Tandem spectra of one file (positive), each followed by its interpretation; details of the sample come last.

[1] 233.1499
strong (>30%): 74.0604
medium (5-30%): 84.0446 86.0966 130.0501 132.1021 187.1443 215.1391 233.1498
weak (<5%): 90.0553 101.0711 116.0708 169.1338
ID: C10H21N2O4+; most likely C10H20N2O4 as [M+H]+. No structure assigned. Likely class: Carboxylic acids and derivatives. Confidence 0.97. RT = 186 s.
Structure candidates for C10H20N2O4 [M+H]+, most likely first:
Threonylleucine, CC(C)CC(NC(=O)C(N)C(C)O)C(=O)O 30%
Thr-Ile, CCC(C)C(NC(=O)C(N)C(C)O)C(=O)O 10%
something else 60%
Annotated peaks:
74.0604 C3H8NO+
84.0446 C4H6NO+
86.0966 C5H12N+
101.0711 C4H9N2O+
116.0708 C5H10NO2+
130.0501 C5H8NO3+
132.1021 C6H14NO2+
187.1443 C9H19N2O2+
215.1391 C10H19N2O3+
233.1498 C10H21N2O4+ (precursor)

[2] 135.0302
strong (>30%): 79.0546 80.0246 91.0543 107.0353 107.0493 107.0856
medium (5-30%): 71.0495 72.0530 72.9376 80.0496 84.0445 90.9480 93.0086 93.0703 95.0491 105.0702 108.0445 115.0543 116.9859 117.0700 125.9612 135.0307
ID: Composition C5H3N4O+; not identified further. This scan alone may not settle the call. Much of the strong signal is not assigned to this ion. RT = 188 s

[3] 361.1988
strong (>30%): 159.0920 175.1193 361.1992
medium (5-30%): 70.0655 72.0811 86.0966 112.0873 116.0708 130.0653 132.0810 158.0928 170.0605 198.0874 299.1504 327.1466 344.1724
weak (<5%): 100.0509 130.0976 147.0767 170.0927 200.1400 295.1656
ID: [M+H]+ of C17H24N6O3; a weak lead is tryptophylarginine, NC(N)=NCCCC(NC(=O)C(N)Cc1c[nH]c2ccccc12)C(=O)O or something close to it. Likely class: Carboxylic acids and derivatives. Confidence 0.56. RT = 189 s.
Structure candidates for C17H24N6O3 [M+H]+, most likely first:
tryptophylarginine, NC(N)=NCCCC(NC(=O)C(N)Cc1c[nH]c2ccccc12)C(=O)O 56%
N=C(N)NCCCC(N)C(=O)NC(Cc1c[nH]c2ccccc12)C(=O)O 10%
something else 34%
Annotated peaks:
70.0655 C4H8N+
72.0811 C4H10N+
86.0966 C5H12N+
100.0509 C3H6N3O+
112.0873 C5H10N3+
116.0708 C5H10NO2+
130.0653 C9H8N+
130.0976 C5H12N3O+
132.0810 C9H10N+
147.0767 C5H11N2O3+
158.0928 C6H12N3O2+
159.0920 C10H11N2+
170.0605 C11H8NO+
170.0927 C7H12N3O2+
175.1193 C6H15N4O2+
198.0874 C8H12N3O3+
200.1400 C9H18N3O2+
299.1504 C16H19N4O2+
344.1724 C17H22N5O3+
361.1992 C17H25N6O3+ (precursor)

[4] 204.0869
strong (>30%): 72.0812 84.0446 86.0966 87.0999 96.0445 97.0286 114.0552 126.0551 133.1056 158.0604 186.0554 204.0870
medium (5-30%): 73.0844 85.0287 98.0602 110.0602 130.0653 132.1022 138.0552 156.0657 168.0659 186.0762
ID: Composition C8H14NO5+; not identified further. Likely class: Organooxygen compounds. Confidence 1.00. RT = 195 s.
Annotated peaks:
72.0812 C4H10N+
84.0446 C4H6NO+
85.0287 C4H5O2+
86.0966 C5H12N+
96.0445 C5H6NO+
97.0286 C5H5O2+
98.0602 C5H8NO+
110.0602 C6H8NO+
114.0552 C5H8NO2+
126.0551 C6H8NO2+
132.1022 C6H14NO2+
138.0552 C7H8NO2+
156.0657 C7H10NO3+
168.0659 C8H10NO3+
186.0762 C8H12NO4+
204.0870 C8H14NO5+ (precursor)

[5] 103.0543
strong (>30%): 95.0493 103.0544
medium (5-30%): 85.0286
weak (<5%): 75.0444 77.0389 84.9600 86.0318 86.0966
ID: Ion formula probably C8H7+. This scan alone may not settle the call. RT = 201 s

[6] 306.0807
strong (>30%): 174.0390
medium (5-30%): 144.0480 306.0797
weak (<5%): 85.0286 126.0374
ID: Ion formula probably C10H13N5NaO5+. This ion alone may not settle the call. Confidence 0.52. RT = 202 s.
Annotated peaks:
174.0390 C5H5N5NaO+
306.0797 C10H13N5NaO5+ (precursor)

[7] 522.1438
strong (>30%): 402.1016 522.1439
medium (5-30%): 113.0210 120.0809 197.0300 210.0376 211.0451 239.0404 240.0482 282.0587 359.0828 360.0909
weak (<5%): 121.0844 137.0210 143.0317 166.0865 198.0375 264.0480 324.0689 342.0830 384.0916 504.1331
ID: Candidate ion formulas, none certain: C18H29NNaO15+ (score 0.51, explains 97%). If right, neutral C18H29NO15, [M+Na]+. Assuming C18H29NNaO15+: fragments: 504.1331 C18H27NNaO14+, 402.1016 C14H21NNaO11+, 360.0909 C12H19NNaO10+, 359.0828 C11H19O13+, 324.0689 C12H15NNaO8+, 282.0587 C10H13NNaO7+, 264.0480 C10H11NNaO6+, 240.0482 C8H11NNaO6+, 239.0404 C7H11O9+, 211.0451 C6H11O8+, 210.0376 C7H9NNaO5+, 198.0375 C6H9NNaO5+, 197.0300 C5H9O8+, 166.0865 C9H12NO2+, 143.0317 C4H8NaO4+, 137.0210 C5H6NaO3+, 120.0809 C8H10N+, 113.0210 C3H6NaO3+. Losses from the precursor: C6H10O5 to 360.0909. RT = 203 s

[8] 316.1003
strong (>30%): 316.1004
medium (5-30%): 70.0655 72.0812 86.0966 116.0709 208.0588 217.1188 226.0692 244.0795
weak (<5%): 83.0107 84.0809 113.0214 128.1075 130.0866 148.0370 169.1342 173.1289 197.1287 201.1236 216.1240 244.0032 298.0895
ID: Likely N-Acetylmuramic Acid, CC(=O)NC1C(O)OC(CO)C(O)C1OC(C)C(=O)O or a close isomer (C11H19NO8, [M+Na]+). Likely class: Organooxygen compounds. Confidence 0.82. RT = 204 s.
Structure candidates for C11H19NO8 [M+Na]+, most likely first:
N-Acetylmuramic Acid, CC(=O)NC1C(O)OC(CO)C(O)C1OC(C)C(=O)O 62%
CC(=O)NC1C(O)OC(CO)C(O)C1OC(=O)C(C)O 4%
2-Acetamido-4-O-(1-carboxyethyl)-2-deoxyglucose, CC(=O)NC1C(O)OC(CO)C(OC(C)C(=O)O)C1O 4%
something else 30%
Annotated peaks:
70.0655 C4H8N+
72.0812 C4H10N+
83.0107 C2H4NaO2+
84.0809 C5H10N+
86.0966 C5H12N+
113.0214 C3H6NaO3+
116.0709 C5H10NO2+
128.1075 C7H14NO+
130.0866 C6H12NO2+
148.0370 C6H7NNaO2+
208.0588 C8H11NNaO4+
226.0692 C8H13NNaO5+
244.0795 C8H15NNaO6+
298.0895 C11H17NNaO7+
316.1004 C11H19NNaO8+ (precursor)

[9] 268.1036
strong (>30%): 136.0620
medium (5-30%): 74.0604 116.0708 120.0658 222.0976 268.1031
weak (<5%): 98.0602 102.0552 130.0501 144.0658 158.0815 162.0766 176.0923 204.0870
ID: Ion formula probably C9H18NO8+. This scan alone may not settle the call. Much of the strong signal is not assigned to this ion. RT = 205 s

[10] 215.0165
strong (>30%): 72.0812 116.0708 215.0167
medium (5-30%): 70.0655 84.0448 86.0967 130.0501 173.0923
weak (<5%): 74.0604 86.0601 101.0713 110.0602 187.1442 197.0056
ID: Not annotated. RT = 206 s

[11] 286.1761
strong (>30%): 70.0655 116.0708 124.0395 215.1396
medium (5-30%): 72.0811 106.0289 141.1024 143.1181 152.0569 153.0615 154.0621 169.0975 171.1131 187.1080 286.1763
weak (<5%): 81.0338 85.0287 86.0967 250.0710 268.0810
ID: [M+H]+ of C13H23N3O4; a weak lead is Ala-Pro-Val, CC(N)C(=O)N1CCCC1C(=O)NC(C(=O)O)C(C)C or something close to it. This scan alone may not settle the call. Confidence 0.57. RT = 207 s.
Structure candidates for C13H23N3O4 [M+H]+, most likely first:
Ala-Pro-Val, CC(N)C(=O)N1CCCC1C(=O)NC(C(=O)O)C(C)C 57%
something else 43%
Annotated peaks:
70.0655 C4H8N+
72.0811 C4H10N+
106.0289 C6H4NO+
116.0708 C5H10NO2+
124.0395 C6H6NO2+
141.1024 C7H13N2O+
143.1181 C7H15N2O+
154.0621 C6H8N3O2+
169.0975 C8H13N2O2+
171.1131 C8H15N2O2+
187.1080 C8H15N2O3+
215.1396 C10H19N2O3+
286.1763 C13H24N3O4+ (precursor)

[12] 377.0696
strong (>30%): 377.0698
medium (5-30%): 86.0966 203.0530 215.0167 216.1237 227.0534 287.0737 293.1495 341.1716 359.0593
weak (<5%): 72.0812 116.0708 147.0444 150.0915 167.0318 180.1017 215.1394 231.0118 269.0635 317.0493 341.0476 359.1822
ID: Losses from the precursor: H2O to 359.0593, 2 H2O to 341.0476, C6H10O5 to 215.0167. By mass alone: 150.0915 C9H12NO+, 116.0708 C5H10NO2+, 86.0966 C5H12N+, 72.0812 C4H10N+. Possible markers: 86.0966 (leucine or isoleucine immonium). RT = 209 s

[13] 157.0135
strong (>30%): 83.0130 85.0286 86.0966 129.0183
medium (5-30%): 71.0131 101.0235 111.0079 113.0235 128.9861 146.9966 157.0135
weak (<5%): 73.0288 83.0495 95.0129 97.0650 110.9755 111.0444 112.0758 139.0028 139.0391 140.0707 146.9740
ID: Losses from the precursor: CO to 129.0183, CH2O2 to 111.0079, C2H2O3 to 83.0130, C3H2O3 to 71.0131. By mass alone: 113.0235 C5H5O3+, 111.0079 C5H3O3+, 101.0235 C4H5O3+, 85.0286 C4H5O2+, 83.0130 C4H3O2+, 71.0131 C3H3O2+. RT = 210 s

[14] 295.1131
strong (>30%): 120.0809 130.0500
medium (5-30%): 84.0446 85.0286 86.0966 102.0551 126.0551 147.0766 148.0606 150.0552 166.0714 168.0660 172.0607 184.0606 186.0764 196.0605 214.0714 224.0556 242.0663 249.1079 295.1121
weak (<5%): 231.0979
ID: Ion formula probably C10H19N2O8+. Likely class: Carboxylic acids and derivatives. Confidence 0.72. RT = 211 s.
Annotated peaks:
84.0446 C4H6NO+
85.0286 C4H5O2+
86.0966 C5H12N+
102.0551 C4H8NO2+
120.0809 C8H10N+
126.0551 C6H8NO2+
130.0500 C5H8NO3+
147.0766 C5H11N2O3+
148.0606 C5H10NO4+
150.0552 C8H8NO2+
166.0714 C5H12NO5+
168.0660 C8H10NO3+
172.0607 C7H10NO4+
184.0606 C8H10NO4+
186.0764 C8H12NO4+
196.0605 C9H10NO4+
214.0714 C9H12NO5+
224.0556 C10H10NO5+
231.0979 C9H15N2O5+
242.0663 C10H12NO6+
249.1079 C9H17N2O6+
295.1121 C10H19N2O8+ (precursor)

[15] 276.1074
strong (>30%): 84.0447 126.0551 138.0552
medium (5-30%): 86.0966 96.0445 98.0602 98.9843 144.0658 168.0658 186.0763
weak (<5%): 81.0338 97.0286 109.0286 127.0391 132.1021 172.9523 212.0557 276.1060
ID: [M+H-H2O]+ of C11H19NO8; best candidate, uncertain: N-Acetylmuramic Acid, CC(=O)NC1C(O)OC(CO)C(O)C1OC(C)C(=O)O. Confidence 0.66. RT = 212 s.
Structure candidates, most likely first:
N-Acetylmuramic Acid, CC(=O)NC1C(O)OC(CO)C(O)C1OC(C)C(=O)O as [M+H-H2O]+ 66%
CC(O)=NC1C2OCC(O2)C(O)C1OC(C)C(=O)O as [M+H]+ 13%
something else 21%
Annotated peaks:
84.0447 C4H6NO+
86.0966 C5H12N+
96.0445 C5H6NO+
98.0602 C5H8NO+
109.0286 C6H5O2+
126.0551 C6H8NO2+
138.0552 C7H8NO2+
144.0658 C6H10NO3+
168.0658 C8H10NO3+
186.0763 C8H12NO4+
276.1060 C11H18NO7+ (precursor)

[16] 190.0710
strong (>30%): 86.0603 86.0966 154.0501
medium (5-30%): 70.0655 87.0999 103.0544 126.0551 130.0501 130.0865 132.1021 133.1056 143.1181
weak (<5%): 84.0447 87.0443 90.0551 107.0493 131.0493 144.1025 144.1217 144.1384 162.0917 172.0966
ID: C7H12NO5+; most likely C7H11NO5 as [M+H]+. No structure assigned. Confidence 0.82. RT = 213 s.
Annotated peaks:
70.0655 C4H8N+
86.0603 C4H8NO+
87.0443 C4H7O2+
126.0551 C6H8NO2+
130.0501 C5H8NO3+
154.0501 C7H8NO3+

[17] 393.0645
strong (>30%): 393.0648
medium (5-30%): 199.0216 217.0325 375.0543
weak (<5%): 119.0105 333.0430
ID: Likely Digalacturonate, O=C(O)C1OC(OC2C(C(=O)O)OC(O)C(O)C2O)C(O)C(O)C1O or a close isomer (C12H18O13, [M+Na]+). Confidence 0.70. RT = 214 s.
Structure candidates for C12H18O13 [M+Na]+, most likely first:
Digalacturonate, O=C(O)C1OC(OC2C(C(=O)O)OC(O)C(O)C2O)C(O)C(O)C1O 70%
O=CC(O)C(O)C(O)C(O)C(=O)OC(C=O)C(O)C(O)C(O)C(=O)O 6%
something else 24%
Annotated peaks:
119.0105 C5H4NaO2+
199.0216 C6H8NaO6+
217.0325 C6H10NaO7+
333.0430 C10H14NaO11+
375.0543 C12H16NaO12+
393.0648 C12H18NaO13+ (precursor)

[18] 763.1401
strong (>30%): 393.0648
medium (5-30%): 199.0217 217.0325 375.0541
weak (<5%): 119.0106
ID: Ion formula probably C24H36NaO26+. Confidence 0.81. RT = 215 s.
Annotated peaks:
199.0217 C6H8NaO6+
217.0325 C6H10NaO7+
375.0541 C12H16NaO12+
393.0648 C12H18NaO13+

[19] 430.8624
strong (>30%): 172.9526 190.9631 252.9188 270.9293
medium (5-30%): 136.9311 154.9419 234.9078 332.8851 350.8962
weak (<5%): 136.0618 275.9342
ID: Likely inorganic or metal-containing ion. Confidence 0.80. RT = 216 s

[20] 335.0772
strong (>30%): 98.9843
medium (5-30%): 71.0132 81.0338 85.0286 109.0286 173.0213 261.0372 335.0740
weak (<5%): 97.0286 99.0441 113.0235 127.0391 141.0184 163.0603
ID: Candidate ion formulas, none certain: C11H20NaO8S+ (score 0.18, explains 92%). By mass alone: 109.0286 C6H5O2+, 85.0286 C4H5O2+, 81.0338 C5H5O+, 71.0132 C3H3O2+. RT = 216 s

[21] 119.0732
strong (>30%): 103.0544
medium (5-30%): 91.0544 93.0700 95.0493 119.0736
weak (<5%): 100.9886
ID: By mass alone: 103.0544 C8H7+, 91.0544 C7H7+. RT = 217 s

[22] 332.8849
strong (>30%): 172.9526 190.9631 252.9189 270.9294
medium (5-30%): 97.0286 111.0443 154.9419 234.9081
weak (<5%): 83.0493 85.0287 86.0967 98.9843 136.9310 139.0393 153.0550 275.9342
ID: Likely inorganic or metal-containing ion. Confidence 0.80. RT = 218 s

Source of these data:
Species: Solanum lycopersicum
Mass spectrometer: Q Exactive
Method: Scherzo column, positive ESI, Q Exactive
Extract: methanol-water (1:1)
Material: Placenta
Project: Tomato Endophyte Positive Mode
MassIVE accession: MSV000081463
